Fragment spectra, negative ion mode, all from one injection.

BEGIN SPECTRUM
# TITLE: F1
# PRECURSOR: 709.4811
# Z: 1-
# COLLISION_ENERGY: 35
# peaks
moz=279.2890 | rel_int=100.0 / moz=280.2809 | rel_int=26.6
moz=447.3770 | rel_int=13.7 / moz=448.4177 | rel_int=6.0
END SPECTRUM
Tentative composition C40H70O8P-. This scan alone may not settle the call. Much of the strong signal is not assigned to this ion. Eluted at 90.9 min.

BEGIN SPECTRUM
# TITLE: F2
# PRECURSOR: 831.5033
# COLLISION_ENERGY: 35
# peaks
moz=241.0386 | rel_int=12.8 / moz=255.2251 | rel_int=44.6
moz=259.2720 | rel_int=4.4 / moz=276.1606 | rel_int=4.2
moz=277.2694 | rel_int=22.7 / moz=278.2621 | rel_int=6.0
moz=297.1312 | rel_int=21.4 / moz=315.1350 | rel_int=3.9
moz=325.3011 | rel_int=3.7 / moz=368.9554 | rel_int=4.4
moz=391.3342 | rel_int=49.0 | label=C22H48O3P- / moz=457.2145 | rel_int=6.7 | label=C26H34O5P-
moz=497.4377 | rel_int=3.2 / moz=521.8916 | rel_int=3.4
moz=547.2255 | rel_int=3.9 / moz=553.3388 | rel_int=100.0 | label=C30H49O9-
moz=571.2628 | rel_int=21.3 / moz=575.4080 | rel_int=7.6 | label=C31H60O7P-
moz=582.1020 | rel_int=5.9 / moz=645.5418 | rel_int=4.3
moz=697.1232 | rel_int=5.2 / moz=717.1336 | rel_int=3.6
moz=767.0121 | rel_int=4.7 / moz=771.1475 | rel_int=26.8
moz=786.8738 | rel_int=7.3 / moz=793.3928 | rel_int=4.4
moz=813.5088 | rel_int=5.4
END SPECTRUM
Tentative composition C43H76O13P-. Eluted at 90.9 min.

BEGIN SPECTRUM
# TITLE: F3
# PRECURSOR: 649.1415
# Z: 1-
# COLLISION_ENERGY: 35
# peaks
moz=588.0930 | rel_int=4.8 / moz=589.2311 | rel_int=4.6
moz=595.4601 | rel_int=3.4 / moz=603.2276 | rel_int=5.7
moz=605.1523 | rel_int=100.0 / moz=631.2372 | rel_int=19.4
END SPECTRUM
Neutral losses: CO2 to 605.1523. Formula candidates: C29H29O17- (score 0.29, explains 26%). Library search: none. Eluted at 90.9 min.

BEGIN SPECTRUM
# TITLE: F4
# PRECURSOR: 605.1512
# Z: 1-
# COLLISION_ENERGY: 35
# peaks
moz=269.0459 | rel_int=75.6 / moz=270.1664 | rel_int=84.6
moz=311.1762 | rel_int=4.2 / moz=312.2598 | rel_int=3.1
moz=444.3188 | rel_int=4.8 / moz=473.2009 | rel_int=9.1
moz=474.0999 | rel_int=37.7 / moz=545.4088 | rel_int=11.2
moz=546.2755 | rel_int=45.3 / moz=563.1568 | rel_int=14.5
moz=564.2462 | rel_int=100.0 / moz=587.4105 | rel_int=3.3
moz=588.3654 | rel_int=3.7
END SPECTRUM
Tentative composition C28H29O15-. Much of the strong signal is not assigned to this ion. Eluted at 91.1 min.

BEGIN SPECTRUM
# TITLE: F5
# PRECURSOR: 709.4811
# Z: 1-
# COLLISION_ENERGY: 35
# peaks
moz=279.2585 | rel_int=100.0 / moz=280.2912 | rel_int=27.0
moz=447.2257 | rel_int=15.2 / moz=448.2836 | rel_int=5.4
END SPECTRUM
Tentative composition C40H70O8P-. This scan alone may not settle the call. Much of the strong signal is not assigned to this ion. Eluted at 91.0 min.

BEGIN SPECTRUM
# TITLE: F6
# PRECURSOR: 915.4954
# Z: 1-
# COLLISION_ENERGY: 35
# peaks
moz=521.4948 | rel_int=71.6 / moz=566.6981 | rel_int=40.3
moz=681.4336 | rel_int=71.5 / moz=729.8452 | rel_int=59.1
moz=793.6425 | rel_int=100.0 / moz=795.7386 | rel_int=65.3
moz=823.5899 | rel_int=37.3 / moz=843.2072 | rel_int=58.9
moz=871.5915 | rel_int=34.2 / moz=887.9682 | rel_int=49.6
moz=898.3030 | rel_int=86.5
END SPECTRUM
Tentative composition C46H75O18-. Another ion of the same compound would help confirm this. Much of the strong signal is not assigned to this ion. Eluted at 91.3 min.

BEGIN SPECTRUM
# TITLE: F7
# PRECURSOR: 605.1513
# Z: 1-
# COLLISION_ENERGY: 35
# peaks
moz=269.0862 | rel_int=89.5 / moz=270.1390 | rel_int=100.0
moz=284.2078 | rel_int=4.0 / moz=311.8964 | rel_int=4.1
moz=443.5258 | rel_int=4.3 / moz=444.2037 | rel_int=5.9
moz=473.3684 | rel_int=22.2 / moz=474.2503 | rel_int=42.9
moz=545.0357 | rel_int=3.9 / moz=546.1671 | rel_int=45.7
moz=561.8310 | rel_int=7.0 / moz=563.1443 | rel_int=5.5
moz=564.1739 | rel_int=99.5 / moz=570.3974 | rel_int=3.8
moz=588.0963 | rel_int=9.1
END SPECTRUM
Tentative composition C28H29O15-. This scan alone may not settle the call. Much of the strong signal is not assigned to this ion. Eluted at 91.2 min.

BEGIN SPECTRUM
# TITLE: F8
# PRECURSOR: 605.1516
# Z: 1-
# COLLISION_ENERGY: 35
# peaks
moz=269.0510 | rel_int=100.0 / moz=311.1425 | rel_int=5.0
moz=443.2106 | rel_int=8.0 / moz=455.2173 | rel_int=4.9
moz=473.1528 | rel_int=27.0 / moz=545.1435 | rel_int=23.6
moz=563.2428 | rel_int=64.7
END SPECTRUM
Tentative composition C28H29O15-. This scan alone may not settle the call. Much of the strong signal is not assigned to this ion. Eluted at 91.1 min.

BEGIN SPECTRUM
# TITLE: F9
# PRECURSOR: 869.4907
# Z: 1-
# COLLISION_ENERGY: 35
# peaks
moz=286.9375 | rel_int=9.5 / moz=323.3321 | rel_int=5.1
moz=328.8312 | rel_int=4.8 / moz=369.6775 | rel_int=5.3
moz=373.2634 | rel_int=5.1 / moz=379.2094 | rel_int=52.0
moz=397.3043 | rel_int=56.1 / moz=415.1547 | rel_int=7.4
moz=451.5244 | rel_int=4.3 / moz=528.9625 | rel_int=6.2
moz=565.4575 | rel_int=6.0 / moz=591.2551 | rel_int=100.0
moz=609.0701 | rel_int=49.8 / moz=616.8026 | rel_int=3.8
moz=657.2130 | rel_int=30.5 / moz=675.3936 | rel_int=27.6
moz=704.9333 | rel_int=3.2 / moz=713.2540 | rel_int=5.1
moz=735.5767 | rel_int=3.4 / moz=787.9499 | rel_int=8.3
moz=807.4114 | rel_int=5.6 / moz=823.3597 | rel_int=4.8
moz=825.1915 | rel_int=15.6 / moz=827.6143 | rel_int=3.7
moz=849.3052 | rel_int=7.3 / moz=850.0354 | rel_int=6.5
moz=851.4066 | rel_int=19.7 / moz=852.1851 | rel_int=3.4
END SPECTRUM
Tentative composition C45H73O16-. This scan alone may not settle the call. Much of the strong signal is not assigned to this ion. Eluted at 91.3 min.

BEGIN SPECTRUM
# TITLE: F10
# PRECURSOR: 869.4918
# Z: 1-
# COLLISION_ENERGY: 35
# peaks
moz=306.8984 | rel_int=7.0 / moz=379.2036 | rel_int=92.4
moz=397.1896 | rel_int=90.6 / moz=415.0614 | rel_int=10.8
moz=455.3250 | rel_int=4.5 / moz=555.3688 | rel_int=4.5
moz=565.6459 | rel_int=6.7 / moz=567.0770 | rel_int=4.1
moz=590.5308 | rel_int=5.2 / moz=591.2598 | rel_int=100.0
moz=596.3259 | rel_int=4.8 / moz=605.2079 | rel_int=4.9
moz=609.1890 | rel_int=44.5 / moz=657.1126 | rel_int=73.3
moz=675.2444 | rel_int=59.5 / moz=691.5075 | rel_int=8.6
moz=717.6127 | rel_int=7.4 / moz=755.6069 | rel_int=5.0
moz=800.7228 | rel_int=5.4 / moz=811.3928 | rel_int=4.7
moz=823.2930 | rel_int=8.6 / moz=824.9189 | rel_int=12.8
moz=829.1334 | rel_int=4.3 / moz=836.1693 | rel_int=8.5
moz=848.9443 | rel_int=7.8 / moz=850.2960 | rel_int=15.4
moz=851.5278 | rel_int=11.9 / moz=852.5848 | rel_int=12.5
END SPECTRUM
Tentative composition C45H73O16-. This scan alone may not settle the call. Much of the strong signal is not assigned to this ion. Eluted at 91.3 min.

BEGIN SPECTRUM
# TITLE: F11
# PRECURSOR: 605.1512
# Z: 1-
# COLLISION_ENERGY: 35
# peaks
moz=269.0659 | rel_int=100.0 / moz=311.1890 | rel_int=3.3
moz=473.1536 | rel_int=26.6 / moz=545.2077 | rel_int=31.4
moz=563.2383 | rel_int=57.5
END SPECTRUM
Tentative composition C28H29O15-. This scan alone may not settle the call. Much of the strong signal is not assigned to this ion. Eluted at 91.1 min.

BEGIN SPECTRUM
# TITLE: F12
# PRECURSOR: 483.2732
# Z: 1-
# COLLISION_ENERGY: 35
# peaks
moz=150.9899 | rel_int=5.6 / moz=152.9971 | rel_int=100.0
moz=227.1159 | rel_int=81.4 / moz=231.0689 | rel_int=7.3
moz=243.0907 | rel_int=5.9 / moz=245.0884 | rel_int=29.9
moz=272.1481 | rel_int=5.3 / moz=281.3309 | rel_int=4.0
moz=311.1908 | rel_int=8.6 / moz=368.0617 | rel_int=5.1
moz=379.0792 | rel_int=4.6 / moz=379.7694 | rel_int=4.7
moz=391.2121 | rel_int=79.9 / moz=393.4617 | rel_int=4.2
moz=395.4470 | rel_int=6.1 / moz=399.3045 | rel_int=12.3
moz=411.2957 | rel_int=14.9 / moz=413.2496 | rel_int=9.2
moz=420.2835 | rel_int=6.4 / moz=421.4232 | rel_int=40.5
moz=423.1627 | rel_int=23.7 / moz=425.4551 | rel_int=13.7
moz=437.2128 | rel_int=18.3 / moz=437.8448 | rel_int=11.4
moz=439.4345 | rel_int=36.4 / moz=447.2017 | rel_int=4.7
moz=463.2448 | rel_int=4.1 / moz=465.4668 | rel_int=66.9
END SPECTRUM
Tentative composition C22H44O9P-. Much of the strong signal is not assigned to this ion. Eluted at 91.3 min.

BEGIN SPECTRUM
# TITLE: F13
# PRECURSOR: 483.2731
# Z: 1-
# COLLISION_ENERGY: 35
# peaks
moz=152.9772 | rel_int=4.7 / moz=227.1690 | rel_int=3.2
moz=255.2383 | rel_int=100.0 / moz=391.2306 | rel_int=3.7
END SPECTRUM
Tentative composition C22H44O9P-. Much of the strong signal is not assigned to this ion. Eluted at 90.9 min.

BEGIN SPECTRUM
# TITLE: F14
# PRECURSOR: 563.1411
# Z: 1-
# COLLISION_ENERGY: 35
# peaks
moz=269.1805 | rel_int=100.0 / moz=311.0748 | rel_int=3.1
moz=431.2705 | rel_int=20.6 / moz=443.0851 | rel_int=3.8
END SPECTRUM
Ion formula C26H27O14-; adduct and structure open. This scan alone may not settle the call. Much of the strong signal is not assigned to this ion. Eluted at 90.9 min.

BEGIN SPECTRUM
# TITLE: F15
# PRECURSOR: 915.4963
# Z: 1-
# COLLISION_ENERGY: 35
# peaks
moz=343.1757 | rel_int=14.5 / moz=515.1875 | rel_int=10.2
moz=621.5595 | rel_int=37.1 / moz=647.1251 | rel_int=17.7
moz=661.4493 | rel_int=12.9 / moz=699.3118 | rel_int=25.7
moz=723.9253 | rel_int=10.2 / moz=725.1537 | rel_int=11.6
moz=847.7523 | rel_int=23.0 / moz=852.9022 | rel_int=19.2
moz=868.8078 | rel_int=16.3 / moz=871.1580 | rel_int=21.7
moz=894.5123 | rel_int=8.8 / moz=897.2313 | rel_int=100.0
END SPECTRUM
Tentative composition C46H75O18-. Another ion of the same compound would help confirm this. Much of the strong signal is not assigned to this ion. Eluted at 91.4 min.

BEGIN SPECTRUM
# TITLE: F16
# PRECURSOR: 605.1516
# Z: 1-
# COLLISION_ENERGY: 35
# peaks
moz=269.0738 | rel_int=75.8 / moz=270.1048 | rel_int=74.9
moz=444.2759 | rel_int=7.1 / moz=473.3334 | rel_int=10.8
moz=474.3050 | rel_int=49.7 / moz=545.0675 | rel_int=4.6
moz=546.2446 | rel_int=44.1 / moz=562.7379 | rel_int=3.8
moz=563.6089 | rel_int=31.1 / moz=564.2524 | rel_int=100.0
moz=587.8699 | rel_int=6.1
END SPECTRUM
Tentative composition C28H29O15-. This scan alone may not settle the call. Much of the strong signal is not assigned to this ion. Eluted at 91.1 min.

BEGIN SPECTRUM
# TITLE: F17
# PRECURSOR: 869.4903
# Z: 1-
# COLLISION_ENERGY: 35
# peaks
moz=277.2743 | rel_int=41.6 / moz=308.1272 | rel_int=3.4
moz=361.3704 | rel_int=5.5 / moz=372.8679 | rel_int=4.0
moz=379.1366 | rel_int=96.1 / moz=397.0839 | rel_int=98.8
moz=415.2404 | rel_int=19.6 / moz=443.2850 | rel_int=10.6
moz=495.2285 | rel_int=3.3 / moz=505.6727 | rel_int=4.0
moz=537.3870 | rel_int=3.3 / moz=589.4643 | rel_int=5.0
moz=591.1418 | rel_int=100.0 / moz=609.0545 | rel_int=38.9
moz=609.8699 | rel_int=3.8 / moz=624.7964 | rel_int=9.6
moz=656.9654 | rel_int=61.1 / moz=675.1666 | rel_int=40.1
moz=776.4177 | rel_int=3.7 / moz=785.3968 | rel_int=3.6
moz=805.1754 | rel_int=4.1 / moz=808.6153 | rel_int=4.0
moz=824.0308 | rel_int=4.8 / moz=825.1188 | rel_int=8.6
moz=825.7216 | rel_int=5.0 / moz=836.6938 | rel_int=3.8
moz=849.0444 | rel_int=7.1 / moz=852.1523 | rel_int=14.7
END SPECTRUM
Tentative composition C45H73O16-. This scan alone may not settle the call. Much of the strong signal is not assigned to this ion. Eluted at 91.4 min.

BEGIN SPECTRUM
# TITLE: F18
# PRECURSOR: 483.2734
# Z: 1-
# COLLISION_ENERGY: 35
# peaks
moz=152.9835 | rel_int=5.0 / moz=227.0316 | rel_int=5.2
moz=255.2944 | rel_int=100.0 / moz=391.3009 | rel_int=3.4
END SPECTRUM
Tentative composition C22H44O9P-. This scan alone may not settle the call. Much of the strong signal is not assigned to this ion. Eluted at 90.9 min.

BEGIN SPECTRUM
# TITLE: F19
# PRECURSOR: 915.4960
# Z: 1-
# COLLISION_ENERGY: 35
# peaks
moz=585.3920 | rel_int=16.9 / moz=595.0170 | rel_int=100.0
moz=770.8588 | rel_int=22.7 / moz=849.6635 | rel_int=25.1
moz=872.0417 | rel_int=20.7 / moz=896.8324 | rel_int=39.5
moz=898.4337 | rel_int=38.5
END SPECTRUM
Tentative composition C46H75O18-. Another ion of the same compound would help confirm this. Much of the strong signal is not assigned to this ion. Eluted at 91.4 min.

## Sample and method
Listed for the study as a whole: Petroselinum crispum, blank sample
MS platform: LTQ-FT (Thermo Fisher Scientific)
Sample metadata: tissue: shoot; organism: Petroselinum crispum; cultivar: Paramount; treatment: greenhouse grown, 15N labeled
Study: LC-MS analysis of parsley
Repository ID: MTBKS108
